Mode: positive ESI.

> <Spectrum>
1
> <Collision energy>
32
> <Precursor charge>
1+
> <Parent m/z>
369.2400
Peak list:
369.2413 / 100 <precursor>
351.2297 / 39 <C22H32NaO2+>
337.1940 / 2
320.9551 / 2
308.9428 / 2
291.1998 / 2
200.8764 / 2
199.8410 / 2
161.1336 / 2 <C12H17+>
147.1162 / 2 <C11H15+>
135.1168 / 3 <C10H15+>
82.9453 / 2
80.9474 / 5
Annotation: Ion C22H34NaO3+, likely [M+Na]+ of C22H34O3; structure open. A better scan would help confirm this. Estimated probability 0.88. Elutes at 15.3 min.
Ranked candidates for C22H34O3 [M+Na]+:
- 3Beta-Hydroxy-23,24-Bisnorchol-5-Enic Acid, CC(C(=O)O)C1CCC2C3CC=C4CC(O)CCC4(C)C3CCC12C 0.10
- Androstanolone propionate, CCC(=O)OC1CCC2C3CCC4CC(=O)CCC4(C)C3CCC12C 0.06
- COC(=O)CC1CCC2C3CC=C4CC(O)CCC4(C)C3CCC12C 0.04
- other 0.80

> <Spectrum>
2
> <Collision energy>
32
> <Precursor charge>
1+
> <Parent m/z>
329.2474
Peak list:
329.2492 / 100 <precursor>
311.2363 / 8 <C22H31O+>
293.2271 / 6 <C22H29+>
269.2272 / 7 <C20H29+>
229.1956 / 4 <C17H25+>
215.1815 / 4
213.1674 / 3
209.1328 / 4
201.1647 / 4 <C15H21+>
199.1116 / 4 <C14H15O+>
195.1189 / 4
185.1350 / 4
181.1028 / 5
174.9931 / 7
171.1181 / 6
169.1013 / 4 <C13H13+>
159.1191 / 4
157.1019 / 6 <C12H13+>
147.1183 / 3
145.1009 / 8 <C11H13+>
143.0862 / 7 <C11H11+>
133.1016 / 6 <C10H13+>
131.0859 / 14 <C10H11+>
129.0702 / 3 <C10H9+>
119.0858 / 7 <C9H11+>
117.0701 / 17 <C9H9+>
107.0865 / 4 <C8H11+>
105.0703 / 6 <C8H9+>
98.9844 / 38
95.0853 / 4 <C7H11+>
93.0700 / 6 <C7H9+>
91.0542 / 9 <C7H7+>
81.0702 / 5 <C6H9+>
80.9480 / 6
79.0543 / 4 <C6H7+>
67.0544 / 4 <C5H7+>
Annotation: Ion formula C22H33O2+; adduct and structure open. Estimated probability 1.00. Elutes at 15.3 min.

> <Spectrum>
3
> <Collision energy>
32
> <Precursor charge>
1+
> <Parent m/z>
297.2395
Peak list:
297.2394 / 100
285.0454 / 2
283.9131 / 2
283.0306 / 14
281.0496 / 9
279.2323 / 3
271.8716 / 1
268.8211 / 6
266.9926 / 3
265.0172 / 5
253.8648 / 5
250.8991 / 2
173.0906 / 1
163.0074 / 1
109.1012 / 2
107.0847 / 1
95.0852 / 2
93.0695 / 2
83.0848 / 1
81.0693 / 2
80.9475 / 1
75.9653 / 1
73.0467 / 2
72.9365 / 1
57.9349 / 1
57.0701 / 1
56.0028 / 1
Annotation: Low-mass fragments fit 95.0852 C7H11+, 93.0695 C7H9+, 57.0701 C4H9+. The spectrum may be mixed. Elutes at 15.3 min.

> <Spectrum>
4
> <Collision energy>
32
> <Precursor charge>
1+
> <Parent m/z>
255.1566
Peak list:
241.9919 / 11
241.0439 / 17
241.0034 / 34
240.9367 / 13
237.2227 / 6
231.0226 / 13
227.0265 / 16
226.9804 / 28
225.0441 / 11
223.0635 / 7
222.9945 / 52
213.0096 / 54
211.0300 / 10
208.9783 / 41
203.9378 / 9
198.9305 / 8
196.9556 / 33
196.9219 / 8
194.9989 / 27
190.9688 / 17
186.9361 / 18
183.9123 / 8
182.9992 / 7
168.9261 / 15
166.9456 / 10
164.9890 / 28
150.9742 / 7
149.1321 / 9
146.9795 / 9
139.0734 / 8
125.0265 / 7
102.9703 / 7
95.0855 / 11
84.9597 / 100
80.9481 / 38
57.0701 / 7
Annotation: Low-mass fragments fit 57.0701 C4H9+. The spectrum may be mixed. Elutes at 15.3 min.

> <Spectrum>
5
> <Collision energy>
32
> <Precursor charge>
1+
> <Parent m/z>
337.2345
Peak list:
322.9226 / 13
308.9795 / 41
308.8954 / 14
290.9673 / 35
258.8615 / 18
242.9058 / 15
230.8690 / 15
221.8823 / 12
220.8849 / 59
219.8722 / 23
218.8665 / 89
208.8832 / 15
203.8794 / 12
202.8727 / 40
201.8639 / 17
149.1334 / 11 <C11H17+>
147.1170 / 16 <C11H15+>
137.1329 / 11 <C10H17+>
135.1176 / 13 <C10H15+>
133.1008 / 15 <C10H13+>
123.1176 / 19 <C9H15+>
121.1013 / 18 <C9H13+>
119.0853 / 15 <C9H11+>
109.1011 / 45 <C8H13+>
107.0857 / 18 <C8H11+>
97.1012 / 22 <C7H13+>
95.0857 / 86 <C7H11+>
93.0699 / 25 <C7H9+>
91.0543 / 11 <C7H7+>
83.0856 / 42 <C6H11+>
81.0701 / 100 <C6H9+>
79.0544 / 20 <C6H7+>
69.0699 / 61 <C5H9+>
67.0544 / 65 <C5H7+>
57.0336 / 22 <C3H5O+>
55.0543 / 31 <C4H7+>
Annotation: Best ion formula, uncertain: C18H34NaO4+. This ion alone may not settle the call. Estimated probability 0.62. The spectrum may be mixed. Elutes at 15.3 min.

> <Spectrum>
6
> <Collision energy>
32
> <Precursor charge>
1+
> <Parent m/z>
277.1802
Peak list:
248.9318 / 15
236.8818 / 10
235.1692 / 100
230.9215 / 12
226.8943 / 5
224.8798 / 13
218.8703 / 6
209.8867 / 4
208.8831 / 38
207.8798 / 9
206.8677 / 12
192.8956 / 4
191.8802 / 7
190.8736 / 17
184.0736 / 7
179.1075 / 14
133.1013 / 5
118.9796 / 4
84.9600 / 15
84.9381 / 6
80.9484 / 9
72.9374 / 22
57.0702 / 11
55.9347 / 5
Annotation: Best ion formula, uncertain: C17H25O3+. A better scan would help confirm this. The spectrum may be mixed. Elutes at 15.3 min.

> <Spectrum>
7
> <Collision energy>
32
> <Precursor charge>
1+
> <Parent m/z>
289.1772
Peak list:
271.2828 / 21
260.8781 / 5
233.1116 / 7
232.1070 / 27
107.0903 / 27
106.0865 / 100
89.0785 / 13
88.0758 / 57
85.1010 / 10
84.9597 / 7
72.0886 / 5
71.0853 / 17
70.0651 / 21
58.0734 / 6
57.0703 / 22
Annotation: Low-mass fragments fit 106.0865 C4H12NO2+, 88.0758 C4H10NO+, 85.1010 C6H13+, 71.0853 C5H11+, 70.0651 C4H8N+, 57.0703 C4H9+. The spectrum may be mixed. Elutes at 15.3 min.

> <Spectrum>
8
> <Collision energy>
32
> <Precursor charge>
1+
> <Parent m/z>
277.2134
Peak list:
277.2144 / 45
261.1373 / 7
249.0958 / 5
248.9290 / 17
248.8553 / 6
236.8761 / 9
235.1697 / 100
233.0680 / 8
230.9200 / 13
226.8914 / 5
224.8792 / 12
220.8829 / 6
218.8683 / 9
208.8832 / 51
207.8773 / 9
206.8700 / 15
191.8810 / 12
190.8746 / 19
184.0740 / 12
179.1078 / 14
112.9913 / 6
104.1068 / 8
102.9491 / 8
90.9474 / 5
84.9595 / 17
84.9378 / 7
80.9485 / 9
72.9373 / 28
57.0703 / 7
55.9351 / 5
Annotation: Best ion formula, uncertain: C18H29O2+. The spectrum may be mixed. Elutes at 15.3 min.

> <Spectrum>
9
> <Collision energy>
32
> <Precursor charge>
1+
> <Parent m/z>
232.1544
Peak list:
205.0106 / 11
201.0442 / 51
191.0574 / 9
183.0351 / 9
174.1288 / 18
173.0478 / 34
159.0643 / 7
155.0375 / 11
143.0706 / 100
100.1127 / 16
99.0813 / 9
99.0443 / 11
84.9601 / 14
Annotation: Mass differences fit C5H8O4 to 100.1127. Low-mass fragments fit 143.0706 C7H11O3+, 100.1127 C6H14N+, 99.0443 C5H7O2+. Elutes at 15.3 min.

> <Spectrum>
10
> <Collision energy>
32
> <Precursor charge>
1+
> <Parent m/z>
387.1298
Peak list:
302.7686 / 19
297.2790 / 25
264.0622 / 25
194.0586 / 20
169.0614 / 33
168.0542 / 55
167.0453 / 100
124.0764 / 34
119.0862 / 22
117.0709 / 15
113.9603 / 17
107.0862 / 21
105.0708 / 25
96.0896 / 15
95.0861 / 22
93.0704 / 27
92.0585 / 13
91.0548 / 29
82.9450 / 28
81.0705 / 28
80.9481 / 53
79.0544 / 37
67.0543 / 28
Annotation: Low-mass fragments fit 169.0614 C7H9N2O3+, 124.0764 C7H10NO+, 119.0862 C9H11+, 107.0862 C8H11+, 95.0861 C7H11+, 93.0704 C7H9+, 91.0548 C7H7+, 81.0705 C6H9+, 79.0544 C6H7+, 67.0543 C5H7+. Elutes at 15.3 min.

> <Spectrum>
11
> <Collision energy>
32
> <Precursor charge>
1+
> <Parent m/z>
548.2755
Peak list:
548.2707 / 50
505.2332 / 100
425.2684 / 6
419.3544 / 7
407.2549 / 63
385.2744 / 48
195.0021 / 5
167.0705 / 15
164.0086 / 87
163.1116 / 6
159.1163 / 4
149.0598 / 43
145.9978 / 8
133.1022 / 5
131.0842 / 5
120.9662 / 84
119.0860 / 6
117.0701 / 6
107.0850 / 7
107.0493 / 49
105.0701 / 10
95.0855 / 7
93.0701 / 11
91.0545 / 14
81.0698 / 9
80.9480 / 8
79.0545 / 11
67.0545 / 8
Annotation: Low-mass fragments fit 167.0705 C9H11O3+, 163.1116 C11H15O+, 119.0860 C9H11+, 117.0701 C9H9+, 107.0850 C8H11+, 107.0493 C7H7O+, 105.0701 C8H9+, 95.0855 C7H11+, 93.0701 C7H9+, 91.0545 C7H7+, 81.0698 C6H9+, 79.0545 C6H7+, 67.0545 C5H7+. Elutes at 15.3 min.

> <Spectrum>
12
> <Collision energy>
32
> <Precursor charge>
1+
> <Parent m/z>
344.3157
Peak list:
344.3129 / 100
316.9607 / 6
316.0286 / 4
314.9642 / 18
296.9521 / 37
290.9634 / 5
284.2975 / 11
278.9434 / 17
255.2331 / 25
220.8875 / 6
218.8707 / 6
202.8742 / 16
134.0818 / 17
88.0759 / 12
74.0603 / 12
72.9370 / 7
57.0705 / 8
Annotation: Low-mass fragments fit 134.0818 C5H12NO3+, 88.0759 C4H10NO+, 74.0603 C3H8NO+, 57.0705 C4H9+. The spectrum may be mixed. Elutes at 15.4 min.

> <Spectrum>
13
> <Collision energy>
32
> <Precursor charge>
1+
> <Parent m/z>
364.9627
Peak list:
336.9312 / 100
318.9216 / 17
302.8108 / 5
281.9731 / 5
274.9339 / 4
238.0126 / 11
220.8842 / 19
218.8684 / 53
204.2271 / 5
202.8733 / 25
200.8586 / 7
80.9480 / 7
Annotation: Likely inorganic or metal-containing ion. Estimated probability 0.80. Elutes at 15.4 min.

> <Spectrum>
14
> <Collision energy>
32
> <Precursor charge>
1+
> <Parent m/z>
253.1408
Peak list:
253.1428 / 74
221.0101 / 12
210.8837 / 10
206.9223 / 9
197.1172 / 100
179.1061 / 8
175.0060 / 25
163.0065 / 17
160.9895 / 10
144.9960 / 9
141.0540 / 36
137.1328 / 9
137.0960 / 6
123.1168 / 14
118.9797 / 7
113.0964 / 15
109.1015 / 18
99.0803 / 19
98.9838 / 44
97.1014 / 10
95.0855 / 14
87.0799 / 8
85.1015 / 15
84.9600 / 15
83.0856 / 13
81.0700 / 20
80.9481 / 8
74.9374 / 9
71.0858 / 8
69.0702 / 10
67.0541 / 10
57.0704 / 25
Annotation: Low-mass fragments fit 137.1328 C10H17+, 123.1168 C9H15+, 113.0964 C7H13O+, 109.1015 C8H13+, 99.0803 C6H11O+, 97.1014 C7H13+, 95.0855 C7H11+, 85.1015 C6H13+, 83.0856 C6H11+, 81.0700 C6H9+, 71.0858 C5H11+, 69.0702 C5H9+, 67.0541 C5H7+, 57.0704 C4H9+. The spectrum may be mixed. Elutes at 15.4 min.

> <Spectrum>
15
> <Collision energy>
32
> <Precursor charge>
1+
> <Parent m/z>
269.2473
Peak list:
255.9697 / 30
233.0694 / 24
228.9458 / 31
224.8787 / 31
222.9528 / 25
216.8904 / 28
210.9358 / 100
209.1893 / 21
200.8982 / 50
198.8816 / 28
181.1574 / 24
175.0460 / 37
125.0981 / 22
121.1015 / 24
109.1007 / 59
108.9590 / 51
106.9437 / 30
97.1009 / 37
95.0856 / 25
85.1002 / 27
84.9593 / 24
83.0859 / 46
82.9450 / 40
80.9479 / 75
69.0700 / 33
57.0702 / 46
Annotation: Ion C17H33O2+, likely [M+H]+ of C17H32O2; structure open. Some main peaks are unassigned, so the spectrum may be mixed. The spectrum may be mixed. Elutes at 15.4 min.

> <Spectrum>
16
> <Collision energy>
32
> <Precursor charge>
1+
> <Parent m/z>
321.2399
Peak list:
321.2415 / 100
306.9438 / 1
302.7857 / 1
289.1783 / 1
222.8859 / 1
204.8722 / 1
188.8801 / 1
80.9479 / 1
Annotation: Ion formula C18H34NaO3+; adduct and structure open. This ion alone may not settle the call. Elutes at 15.4 min.

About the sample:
Source: Homo sapiens
Mass spectrometer: Thermo Q Exactive HF-X Orbitrap
Material: seminal plasma
Clinical group: low semen quality
Birth outcome: Not-live birth
Sample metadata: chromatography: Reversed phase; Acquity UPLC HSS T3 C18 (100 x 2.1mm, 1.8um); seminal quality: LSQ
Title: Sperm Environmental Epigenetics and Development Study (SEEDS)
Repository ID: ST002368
